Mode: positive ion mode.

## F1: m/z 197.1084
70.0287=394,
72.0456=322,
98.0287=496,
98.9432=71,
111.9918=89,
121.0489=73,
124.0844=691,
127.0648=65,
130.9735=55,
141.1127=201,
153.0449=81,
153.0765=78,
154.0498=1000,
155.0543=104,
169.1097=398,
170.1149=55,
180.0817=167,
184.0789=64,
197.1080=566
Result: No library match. No confident formula. Neutral losses: NH3 to 180.0817. It comes off at 238 s.

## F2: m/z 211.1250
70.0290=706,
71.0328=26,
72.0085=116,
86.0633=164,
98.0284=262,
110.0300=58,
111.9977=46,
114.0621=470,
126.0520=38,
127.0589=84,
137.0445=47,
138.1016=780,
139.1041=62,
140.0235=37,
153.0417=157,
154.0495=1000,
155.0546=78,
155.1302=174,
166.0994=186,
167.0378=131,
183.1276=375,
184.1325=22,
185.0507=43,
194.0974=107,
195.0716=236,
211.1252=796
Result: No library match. No confident formula. Neutral losses: NH3 to 194.0974. It comes off at 161 s.

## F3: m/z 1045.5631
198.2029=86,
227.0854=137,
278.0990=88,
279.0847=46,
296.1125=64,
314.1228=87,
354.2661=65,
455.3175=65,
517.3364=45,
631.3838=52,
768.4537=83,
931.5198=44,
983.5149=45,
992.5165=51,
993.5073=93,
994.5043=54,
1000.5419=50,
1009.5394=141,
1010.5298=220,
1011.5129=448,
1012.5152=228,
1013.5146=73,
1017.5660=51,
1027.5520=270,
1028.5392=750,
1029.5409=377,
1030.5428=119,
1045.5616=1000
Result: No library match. No confident formula. Neutral losses: H2O to 1027.5520, 2 H2O to 1009.5394. It comes off at 254 s.

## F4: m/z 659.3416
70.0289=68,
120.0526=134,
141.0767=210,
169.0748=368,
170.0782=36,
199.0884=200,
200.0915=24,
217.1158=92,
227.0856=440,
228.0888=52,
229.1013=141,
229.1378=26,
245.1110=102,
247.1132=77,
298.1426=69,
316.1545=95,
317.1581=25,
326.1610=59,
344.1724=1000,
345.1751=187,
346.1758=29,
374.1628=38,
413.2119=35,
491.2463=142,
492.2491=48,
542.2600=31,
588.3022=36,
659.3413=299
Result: Ion formula probably C32H47N6O9+. This spectrum alone may not be enough to confirm it. It comes off at 181 s.
Possible structures for C32H46N6O9 [M+H]+ (probability): CC(N)C(=O)N1CCCC1C(=O)NC(Cc1ccccc1)C(=O)N1CCCC1C(=O)NC(CCC(=O)O)C(=O)NC(C(=O)O)C(C)C (in silico), p=15%; none of these, p=85%

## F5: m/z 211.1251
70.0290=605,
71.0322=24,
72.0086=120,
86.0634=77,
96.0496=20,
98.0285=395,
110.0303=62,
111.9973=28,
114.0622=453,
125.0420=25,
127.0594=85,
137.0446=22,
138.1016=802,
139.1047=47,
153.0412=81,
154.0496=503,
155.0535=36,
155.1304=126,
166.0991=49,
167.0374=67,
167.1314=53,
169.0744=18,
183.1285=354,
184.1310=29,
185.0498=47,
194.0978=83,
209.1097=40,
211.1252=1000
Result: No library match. No confident formula. Neutral losses: NH3 to 194.0978. It comes off at 166 s.

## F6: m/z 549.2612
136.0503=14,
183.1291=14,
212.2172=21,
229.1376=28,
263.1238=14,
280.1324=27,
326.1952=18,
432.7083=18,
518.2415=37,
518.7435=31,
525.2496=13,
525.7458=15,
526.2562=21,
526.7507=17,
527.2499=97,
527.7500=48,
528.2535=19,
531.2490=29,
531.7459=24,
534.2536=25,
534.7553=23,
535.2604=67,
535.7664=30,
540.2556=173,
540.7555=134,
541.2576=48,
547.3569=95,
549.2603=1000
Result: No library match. No confident formula. Neutral losses: H2O to 531.2490. It comes off at 263 s.

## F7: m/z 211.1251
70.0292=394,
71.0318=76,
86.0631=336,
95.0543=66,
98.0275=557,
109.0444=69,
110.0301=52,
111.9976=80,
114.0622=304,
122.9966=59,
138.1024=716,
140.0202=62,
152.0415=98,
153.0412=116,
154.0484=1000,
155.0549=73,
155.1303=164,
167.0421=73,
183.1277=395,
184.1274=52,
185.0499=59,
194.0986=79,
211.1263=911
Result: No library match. No confident formula. It comes off at 235 s.

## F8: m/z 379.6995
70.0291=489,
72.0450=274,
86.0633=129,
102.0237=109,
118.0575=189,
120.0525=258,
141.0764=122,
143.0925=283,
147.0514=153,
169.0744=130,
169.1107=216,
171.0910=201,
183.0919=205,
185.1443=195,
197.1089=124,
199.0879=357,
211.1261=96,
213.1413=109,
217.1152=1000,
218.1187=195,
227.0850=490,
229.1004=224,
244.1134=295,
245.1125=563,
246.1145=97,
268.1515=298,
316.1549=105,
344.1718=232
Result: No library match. No confident formula. Low-mass fragments fit 143.0925 C5H11N4O+, 70.0291 C3H4NO+. It comes off at 189 s.

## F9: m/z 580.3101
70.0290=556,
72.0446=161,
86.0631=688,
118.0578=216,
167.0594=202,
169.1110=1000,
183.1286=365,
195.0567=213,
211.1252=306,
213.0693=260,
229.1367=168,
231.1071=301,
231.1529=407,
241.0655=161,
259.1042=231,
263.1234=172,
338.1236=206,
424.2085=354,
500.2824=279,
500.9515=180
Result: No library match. No confident formula. Low-mass fragments fit 72.0446 C3H6NO+, 70.0290 C3H4NO+. It comes off at 225 s.

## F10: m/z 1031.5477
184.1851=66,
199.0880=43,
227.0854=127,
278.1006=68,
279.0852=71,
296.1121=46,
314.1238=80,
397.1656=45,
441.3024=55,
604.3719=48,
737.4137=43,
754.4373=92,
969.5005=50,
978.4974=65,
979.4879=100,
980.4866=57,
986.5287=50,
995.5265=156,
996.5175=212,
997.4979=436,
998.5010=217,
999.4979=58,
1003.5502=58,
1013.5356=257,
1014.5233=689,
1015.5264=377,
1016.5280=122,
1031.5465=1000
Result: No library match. No confident formula. Neutral losses: H2O to 1013.5356, 2 H2O to 995.5265. It comes off at 246 s.

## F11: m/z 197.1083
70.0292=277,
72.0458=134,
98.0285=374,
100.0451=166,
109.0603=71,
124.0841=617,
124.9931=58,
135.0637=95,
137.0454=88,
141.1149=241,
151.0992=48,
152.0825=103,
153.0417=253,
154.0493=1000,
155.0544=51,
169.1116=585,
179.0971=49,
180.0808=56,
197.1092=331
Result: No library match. No confident formula. It comes off at 235 s.

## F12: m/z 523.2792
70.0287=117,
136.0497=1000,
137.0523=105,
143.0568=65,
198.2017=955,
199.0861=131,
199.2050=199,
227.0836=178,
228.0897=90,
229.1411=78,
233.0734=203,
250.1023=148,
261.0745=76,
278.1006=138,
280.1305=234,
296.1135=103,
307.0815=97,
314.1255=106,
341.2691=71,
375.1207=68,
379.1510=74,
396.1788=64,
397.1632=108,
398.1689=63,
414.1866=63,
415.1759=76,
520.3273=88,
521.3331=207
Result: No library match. No confident formula. Low-mass fragments fit 70.0287 C3H4NO+. It comes off at 255 s.

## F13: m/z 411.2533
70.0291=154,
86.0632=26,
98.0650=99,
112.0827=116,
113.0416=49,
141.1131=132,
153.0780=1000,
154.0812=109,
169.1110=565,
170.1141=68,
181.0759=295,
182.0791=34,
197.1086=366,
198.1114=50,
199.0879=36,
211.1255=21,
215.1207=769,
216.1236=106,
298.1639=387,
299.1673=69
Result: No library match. No confident formula. Low-mass fragments fit 141.1131 C6H13N4+, 70.0291 C3H4NO+. It comes off at 162 s.

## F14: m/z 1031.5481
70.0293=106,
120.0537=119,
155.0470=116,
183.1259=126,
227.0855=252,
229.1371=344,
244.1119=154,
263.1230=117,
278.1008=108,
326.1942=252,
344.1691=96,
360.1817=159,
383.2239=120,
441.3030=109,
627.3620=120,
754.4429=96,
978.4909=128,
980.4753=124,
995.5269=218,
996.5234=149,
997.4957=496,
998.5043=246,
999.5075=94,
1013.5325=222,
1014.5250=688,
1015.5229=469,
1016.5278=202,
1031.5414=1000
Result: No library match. No confident formula. Neutral losses: 2 H2O to 995.5269. Low-mass fragments fit 70.0293 C3H4NO+. It comes off at 249 s.

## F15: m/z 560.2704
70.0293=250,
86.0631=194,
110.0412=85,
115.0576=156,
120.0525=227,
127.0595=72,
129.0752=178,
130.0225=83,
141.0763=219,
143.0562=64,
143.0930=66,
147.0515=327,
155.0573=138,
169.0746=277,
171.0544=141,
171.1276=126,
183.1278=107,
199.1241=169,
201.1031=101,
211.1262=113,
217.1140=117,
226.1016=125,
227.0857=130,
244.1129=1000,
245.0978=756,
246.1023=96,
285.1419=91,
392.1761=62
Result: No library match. No confident formula. Low-mass fragments fit 143.0930 C5H11N4O+, 70.0293 C3H4NO+. It comes off at 163 s.

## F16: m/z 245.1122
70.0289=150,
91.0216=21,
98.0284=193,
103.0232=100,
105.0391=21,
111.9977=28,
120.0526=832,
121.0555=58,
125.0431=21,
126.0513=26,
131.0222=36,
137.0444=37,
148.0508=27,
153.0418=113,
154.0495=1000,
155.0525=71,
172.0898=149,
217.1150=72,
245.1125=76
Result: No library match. No confident formula. Neutral losses: C3H9NO2 to 154.0495. Low-mass fragments fit 154.0495 C7H8NO3+, 70.0289 C3H4NO+. It comes off at 177 s.

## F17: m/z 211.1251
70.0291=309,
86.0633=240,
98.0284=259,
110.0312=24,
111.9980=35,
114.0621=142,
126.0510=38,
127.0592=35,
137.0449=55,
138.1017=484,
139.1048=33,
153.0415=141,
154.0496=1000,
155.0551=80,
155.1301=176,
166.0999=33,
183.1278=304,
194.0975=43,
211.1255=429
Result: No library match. No confident formula. It comes off at 159 s.

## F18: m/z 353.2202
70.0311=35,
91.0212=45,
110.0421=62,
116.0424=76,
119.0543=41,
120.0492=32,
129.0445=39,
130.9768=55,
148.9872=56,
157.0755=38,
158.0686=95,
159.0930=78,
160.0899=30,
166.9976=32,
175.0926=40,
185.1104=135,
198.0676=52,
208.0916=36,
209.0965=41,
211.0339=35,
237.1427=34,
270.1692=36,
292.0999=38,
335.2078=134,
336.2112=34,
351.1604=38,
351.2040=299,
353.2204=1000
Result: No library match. No confident formula. Low-mass fragments fit 157.0755 C10H9N2+, 129.0445 C8H5N2+. It comes off at 248 s.

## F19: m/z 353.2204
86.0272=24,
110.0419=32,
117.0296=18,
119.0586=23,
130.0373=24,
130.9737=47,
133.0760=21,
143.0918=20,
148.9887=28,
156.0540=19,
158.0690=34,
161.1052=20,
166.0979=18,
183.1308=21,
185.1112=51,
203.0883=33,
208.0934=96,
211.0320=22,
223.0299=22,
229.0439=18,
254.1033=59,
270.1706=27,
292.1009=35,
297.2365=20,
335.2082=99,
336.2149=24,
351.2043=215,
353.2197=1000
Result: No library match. No confident formula. Neutral losses: H2O to 335.2082. Low-mass fragments fit 166.0979 C8H12N3O+, 133.0760 C8H9N2+. It comes off at 247 s.

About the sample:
Organism: Staphylococcus sp.
Acquired on: impact HD
Material: culture extract of skin isolate
Medium: TSB
Extract: SPE HLB, 100% MeOH elution
Setting: human skin isolate
Title: Human Skin Microbiome Isolates
